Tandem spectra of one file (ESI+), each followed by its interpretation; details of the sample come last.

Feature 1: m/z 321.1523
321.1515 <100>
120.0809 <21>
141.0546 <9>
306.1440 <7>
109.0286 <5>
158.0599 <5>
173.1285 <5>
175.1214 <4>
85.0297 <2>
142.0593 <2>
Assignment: Small ions: 173.1285 C8H17N2O2+, 141.0546 C7H9O3+, 120.0809 C8H10N+, 109.0286 C6H5O2+. No confident formula. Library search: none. Observed at 35 s.

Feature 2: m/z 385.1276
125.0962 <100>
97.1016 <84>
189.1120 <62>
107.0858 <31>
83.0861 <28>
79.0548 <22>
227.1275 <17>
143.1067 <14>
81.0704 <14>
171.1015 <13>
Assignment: Tentative composition C21H21O7+. This ion alone may not settle the call. (p = 0.56). Observed at 232 s.
Peak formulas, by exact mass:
- 79.0548 = C6H7+
- 81.0704 = C6H9+
- 83.0861 = C6H11+
- 97.1016 = C7H13+
- 107.0858 = C8H11+
- 171.1015 = C9H15O3+

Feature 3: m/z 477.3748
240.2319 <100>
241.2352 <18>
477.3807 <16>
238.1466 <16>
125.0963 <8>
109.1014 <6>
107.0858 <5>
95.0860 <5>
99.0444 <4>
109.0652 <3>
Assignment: Small ions: 109.1014 C8H13+, 107.0858 C8H11+. No confident formula. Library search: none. Observed at 257 s.

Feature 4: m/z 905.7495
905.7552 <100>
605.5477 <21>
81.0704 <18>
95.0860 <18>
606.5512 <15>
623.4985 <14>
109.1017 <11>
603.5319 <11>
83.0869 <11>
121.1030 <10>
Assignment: Composition C57H100NaO6+; not identified further. The selected precursor is its M+2 isotope peak. Observed at 420 s.

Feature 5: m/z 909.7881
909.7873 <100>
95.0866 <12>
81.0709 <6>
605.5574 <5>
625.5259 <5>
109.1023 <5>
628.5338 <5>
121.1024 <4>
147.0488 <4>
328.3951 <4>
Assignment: Tentative composition C59H105O6+. A better scan would help confirm this. Observed at 442 s.

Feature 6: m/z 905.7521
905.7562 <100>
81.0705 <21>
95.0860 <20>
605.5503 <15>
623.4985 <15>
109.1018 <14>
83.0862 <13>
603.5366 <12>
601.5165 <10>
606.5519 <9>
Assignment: Tentative composition C59H99O6+. The selected precursor is its M+2 isotope peak. Observed at 456 s.

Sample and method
Listed for the study as a whole: Homo sapiens, environmental samples
Acquired on: Orbitrap (Q-Exactive)
Preparation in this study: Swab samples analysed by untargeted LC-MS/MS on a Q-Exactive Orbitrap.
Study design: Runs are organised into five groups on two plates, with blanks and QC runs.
Sample metadata: material: swab
Accession: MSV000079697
